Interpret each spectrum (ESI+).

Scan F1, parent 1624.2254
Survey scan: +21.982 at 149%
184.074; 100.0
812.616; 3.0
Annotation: Likely the lipid PC 38:3 (C46H86NO8P, [2M+H]+). Another ion of the same compound would help confirm this. RT = 11.8 min CE 27.5.
Annotated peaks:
184.074 C5H15NO4P+

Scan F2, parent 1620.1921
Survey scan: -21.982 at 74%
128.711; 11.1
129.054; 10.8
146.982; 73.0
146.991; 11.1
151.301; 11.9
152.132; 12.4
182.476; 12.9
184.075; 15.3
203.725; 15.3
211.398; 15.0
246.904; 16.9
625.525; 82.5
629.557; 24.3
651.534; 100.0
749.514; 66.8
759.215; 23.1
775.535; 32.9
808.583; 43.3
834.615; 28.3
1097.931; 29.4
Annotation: Tentative composition C92H169N2O16P2+. Another ion of the same compound would help confirm this. Much of the strong signal is not assigned to this ion. RT = 11.8 min CE 27.5.

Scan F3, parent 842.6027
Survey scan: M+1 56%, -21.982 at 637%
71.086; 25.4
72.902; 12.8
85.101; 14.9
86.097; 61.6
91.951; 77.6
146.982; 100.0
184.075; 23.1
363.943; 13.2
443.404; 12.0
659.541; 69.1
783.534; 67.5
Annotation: C48H86NNaO7P+; most likely C48H86NO7P as [M+Na]+. No structure assigned. RT = 11.8 min CE 27.5.
Annotated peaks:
71.086 C5H11+
85.101 C6H13+
86.097 C5H12N+
146.982 C2H5NaO4P+
783.534 C45H77NaO7P+

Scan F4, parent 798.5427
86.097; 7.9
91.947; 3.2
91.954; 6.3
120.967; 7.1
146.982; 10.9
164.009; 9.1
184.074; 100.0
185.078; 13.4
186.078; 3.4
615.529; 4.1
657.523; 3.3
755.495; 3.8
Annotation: Tentative composition C45H78NNaO7P+. The spectrum may be mixed. RT = 11.8 min CE 27.5.
Annotated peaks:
86.097 C5H12N+
146.982 C2H5NaO4P+
164.009 C2H8NNaO4P+

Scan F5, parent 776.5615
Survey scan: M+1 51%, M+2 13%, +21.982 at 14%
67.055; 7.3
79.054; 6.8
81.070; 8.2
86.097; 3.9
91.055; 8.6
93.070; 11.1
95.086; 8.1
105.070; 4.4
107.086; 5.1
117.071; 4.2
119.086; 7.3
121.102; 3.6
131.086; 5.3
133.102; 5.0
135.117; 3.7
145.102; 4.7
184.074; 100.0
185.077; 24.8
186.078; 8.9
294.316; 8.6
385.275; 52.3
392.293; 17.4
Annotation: Tentative composition C45H79NO7P+. RT = 11.9 min CE 27.5.
Annotated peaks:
67.055 C5H7+
79.054 C6H7+
81.070 C6H9+
91.055 C7H7+
93.070 C7H9+
95.086 C7H11+
105.070 C8H9+
107.086 C8H11+
117.071 C9H9+
119.086 C9H11+
131.086 C10H11+
133.102 C10H13+
145.102 C11H13+
184.074 C5H15NO4P+
294.316 C20H40N+

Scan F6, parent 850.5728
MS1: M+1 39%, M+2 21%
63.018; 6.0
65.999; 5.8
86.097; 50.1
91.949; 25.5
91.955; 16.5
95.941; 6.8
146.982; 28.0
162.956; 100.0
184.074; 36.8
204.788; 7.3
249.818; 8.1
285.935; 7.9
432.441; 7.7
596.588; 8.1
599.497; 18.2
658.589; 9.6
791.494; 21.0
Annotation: Likely the lipid PC 38:3 (C46H86NO8P, [M+K]+). Another ion of the same compound would help confirm this. RT = 11.9 min CE 27.5.
Annotated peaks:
86.097 C5H12N+
162.956 C2H5KO4P+

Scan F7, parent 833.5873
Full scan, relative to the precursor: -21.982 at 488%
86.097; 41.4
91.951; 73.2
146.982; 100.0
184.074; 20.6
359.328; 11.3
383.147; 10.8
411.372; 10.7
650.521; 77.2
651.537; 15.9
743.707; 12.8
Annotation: Likely the lipid PC 38:4 (C46H84NO8P, [M+Na]+). The selected precursor is its M+1 isotope peak. RT = 11.9 min CE 27.5.

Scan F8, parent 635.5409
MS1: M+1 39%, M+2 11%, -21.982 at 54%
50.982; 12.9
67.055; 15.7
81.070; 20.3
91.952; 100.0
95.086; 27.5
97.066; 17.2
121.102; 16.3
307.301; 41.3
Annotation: Fragments with one fitting formula: 121.102 C9H13+, 95.086 C7H11+, 81.070 C6H9+, 67.055 C5H7+. RT = 11.9 min CE 27.5.

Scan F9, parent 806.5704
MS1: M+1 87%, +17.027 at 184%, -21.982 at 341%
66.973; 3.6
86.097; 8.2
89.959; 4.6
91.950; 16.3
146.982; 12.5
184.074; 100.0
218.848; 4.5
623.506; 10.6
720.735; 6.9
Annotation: C46H81NO8P+; most likely C46H80NO8P as [M+H]+. No structure assigned. RT = 11.9 min CE 27.5.
Annotated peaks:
86.097 C5H12N+
184.074 C5H15NO4P+

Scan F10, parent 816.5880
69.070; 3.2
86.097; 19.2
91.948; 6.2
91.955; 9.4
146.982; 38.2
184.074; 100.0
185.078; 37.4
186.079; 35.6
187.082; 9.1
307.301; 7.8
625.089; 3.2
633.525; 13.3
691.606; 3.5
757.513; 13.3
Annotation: Tentative composition C46H84NNaO7P+. Likely class: Glycerophospholipids. The spectrum may be mixed. RT = 11.9 min CE 27.5.
Annotated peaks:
86.097 C5H12N+
146.982 C2H5NaO4P+
307.301 C21H39O+
757.513 C43H75NaO7P+

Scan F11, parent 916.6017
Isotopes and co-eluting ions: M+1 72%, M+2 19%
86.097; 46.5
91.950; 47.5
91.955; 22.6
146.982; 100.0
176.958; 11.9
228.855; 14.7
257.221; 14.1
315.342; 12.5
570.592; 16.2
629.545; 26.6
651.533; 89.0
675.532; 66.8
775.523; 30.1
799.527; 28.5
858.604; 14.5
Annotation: Tentative composition C50H88NNaO10P+. Another ion of the same compound would help confirm this. RT = 11.9 min CE 27.5.
Annotated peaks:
86.097 C5H12N+
146.982 C2H5NaO4P+
176.958 C4H2O6P+

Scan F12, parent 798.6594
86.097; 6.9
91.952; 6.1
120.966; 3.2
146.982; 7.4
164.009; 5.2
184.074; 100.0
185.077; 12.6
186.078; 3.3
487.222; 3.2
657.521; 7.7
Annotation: Likely the lipid SM 41:3;O2 (C46H89N2O6P, [M+H]+). The selected precursor is its M+1 isotope peak. The spectrum may be mixed. RT = 11.9 min CE 27.5.

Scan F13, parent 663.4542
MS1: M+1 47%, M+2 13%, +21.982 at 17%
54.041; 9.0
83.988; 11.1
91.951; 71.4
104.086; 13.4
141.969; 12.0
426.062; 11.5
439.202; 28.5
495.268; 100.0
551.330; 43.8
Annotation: [M+H]+ of C42H63O4P; best candidate, uncertain: Tris(2,4-di-tert-butylphenyl)phosphate, CC(C)(C)c1ccc(OP(=O)(Oc2ccc(C(C)(C)C)cc2C(C)(C)C)Oc2ccc(C(C)(C)C)cc2C(C)(C)C)c(C(C)(C)C)c1. A better scan would help confirm this. RT = 11.9 min CE 27.5.
Ranked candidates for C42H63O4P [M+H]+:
Tris(2,4-di-tert-butylphenyl)phosphate, CC(C)(C)c1ccc(OP(=O)(Oc2ccc(C(C)(C)C)cc2C(C)(C)C)Oc2ccc(C(C)(C)C)cc2C(C)(C)C)c(C(C)(C)C)c1, p=64%
tris(3,5-ditert-butylphenyl) phosphate, CC(C)(C)c1cc(OP(=O)(Oc2cc(C(C)(C)C)cc(C(C)(C)C)c2)Oc2cc(C(C)(C)C)cc(C(C)(C)C)c2)cc(C(C)(C)C)c1, p=6%
not listed, p=30%
Annotated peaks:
439.202 C26H32O4P+
495.268 C30H40O4P+
551.330 C34H48O4P+

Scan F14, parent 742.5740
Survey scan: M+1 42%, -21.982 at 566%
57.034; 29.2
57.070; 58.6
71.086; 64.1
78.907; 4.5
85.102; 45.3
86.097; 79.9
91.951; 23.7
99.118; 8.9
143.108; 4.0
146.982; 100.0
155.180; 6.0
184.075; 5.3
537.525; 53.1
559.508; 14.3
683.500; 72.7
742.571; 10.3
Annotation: C40H82NNaO7P+; most likely C40H82NO7P as [M+Na]+. No structure assigned. RT = 12.0 min CE 27.5.
Annotated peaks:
57.034 C3H5O+
57.070 C4H9+
71.086 C5H11+
85.102 C6H13+
86.097 C5H12N+
99.118 C7H15+
143.108 C8H15O2+
146.982 C2H5NaO4P+
155.180 C11H23+
537.525 C35H69O3+
683.500 C37H73NaO7P+
742.571 C40H82NNaO7P+ precursor

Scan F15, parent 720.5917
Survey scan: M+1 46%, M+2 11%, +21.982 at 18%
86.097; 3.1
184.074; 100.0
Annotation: The ion is C40H83NO7P+. Likely class: Glycerophospholipids. RT = 12.0 min CE 27.5.
Annotated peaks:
184.074 C5H15NO4P+

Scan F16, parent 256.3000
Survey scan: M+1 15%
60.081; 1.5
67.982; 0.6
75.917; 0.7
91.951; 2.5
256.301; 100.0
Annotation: The ion is C17H38N+. RT = 12.0 min CE 27.5.

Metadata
Mass spectrometer: Thermo Q Exactive Orbitrap
Study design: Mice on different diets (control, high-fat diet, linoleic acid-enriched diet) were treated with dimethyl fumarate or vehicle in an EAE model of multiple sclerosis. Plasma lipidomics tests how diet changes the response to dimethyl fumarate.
Run type: pooled QC
Run details: material: Blood (plasma); chromatography: Reversed phase; Thermo Acclaim C30 (150 x 2.1mm,3um)
Data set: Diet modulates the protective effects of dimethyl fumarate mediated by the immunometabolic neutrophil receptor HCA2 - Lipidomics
